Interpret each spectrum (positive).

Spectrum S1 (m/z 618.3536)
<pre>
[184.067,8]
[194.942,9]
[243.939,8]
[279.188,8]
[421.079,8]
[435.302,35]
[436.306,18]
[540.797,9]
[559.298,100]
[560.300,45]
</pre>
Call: A weak lead: LPC 24:6, C32H54NO7P, [M+Na]+. This ion alone may not settle the call. Elutes at 396 s.

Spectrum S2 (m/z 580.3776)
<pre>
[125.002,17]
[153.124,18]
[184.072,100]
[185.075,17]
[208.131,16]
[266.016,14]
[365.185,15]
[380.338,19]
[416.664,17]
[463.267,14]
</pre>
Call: Best ion formula, uncertain: C32H55NO6P+. Elutes at 402 s.

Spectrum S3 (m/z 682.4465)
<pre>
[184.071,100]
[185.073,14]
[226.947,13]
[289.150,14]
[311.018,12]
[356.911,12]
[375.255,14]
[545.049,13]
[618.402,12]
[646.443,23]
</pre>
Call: Best ion formula, uncertain: C37H65NO8P+. Elutes at 415 s.

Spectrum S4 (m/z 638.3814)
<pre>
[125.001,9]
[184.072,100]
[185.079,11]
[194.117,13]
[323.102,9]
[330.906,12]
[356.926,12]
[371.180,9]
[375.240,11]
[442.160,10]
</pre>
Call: Probably PC 26:6, C34H56NO8P, as [M+H]+. Elutes at 421 s.
Peak formulas, by exact mass: 125.001 C2H6O4P+ | 184.072 C5H15NO4P+ | 185.079 C9H13O4+ | 194.117 C11H16NO2+ | 371.180 C15H32O8P+ | 442.160 C20H29NO8P+ (C14H28 lost)

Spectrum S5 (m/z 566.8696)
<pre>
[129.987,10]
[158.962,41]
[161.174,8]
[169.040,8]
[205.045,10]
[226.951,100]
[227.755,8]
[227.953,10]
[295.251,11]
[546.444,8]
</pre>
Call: Likely inorganic or metal-containing ion. This scan alone may not settle the call. Elutes at 556 s.

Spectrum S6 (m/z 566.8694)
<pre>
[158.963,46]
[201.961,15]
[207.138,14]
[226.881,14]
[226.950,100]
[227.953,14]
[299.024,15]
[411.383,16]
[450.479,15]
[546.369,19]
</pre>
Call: Likely inorganic or metal-containing ion. This scan alone may not settle the call. Elutes at 557 s.

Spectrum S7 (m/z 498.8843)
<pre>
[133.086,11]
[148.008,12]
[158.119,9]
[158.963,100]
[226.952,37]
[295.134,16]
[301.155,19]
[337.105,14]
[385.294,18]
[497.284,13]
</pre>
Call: Likely inorganic or metal-containing ion. This scan alone may not settle the call. Elutes at 559 s.

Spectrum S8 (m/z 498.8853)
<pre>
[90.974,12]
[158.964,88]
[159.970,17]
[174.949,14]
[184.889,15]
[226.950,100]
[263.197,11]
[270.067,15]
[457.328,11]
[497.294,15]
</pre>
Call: Likely inorganic or metal-containing ion. This scan alone may not settle the call. Elutes at 562 s.

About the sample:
Organism or sample type: Acropora yongei
Mass spectrometer: maXis
Preparation in this study: Coral tissue extracted in 70% methanol, amitriptyline standard added, methanol blanks on 96-well plates; UPLC C18 with maXis Q-TOF, positive ESI, data-dependent MS/MS.
Material: coral tissue extract
Method: C18 UPLC, positive ESI, maXis Q-TOF
Extract: 70% methanol
Study: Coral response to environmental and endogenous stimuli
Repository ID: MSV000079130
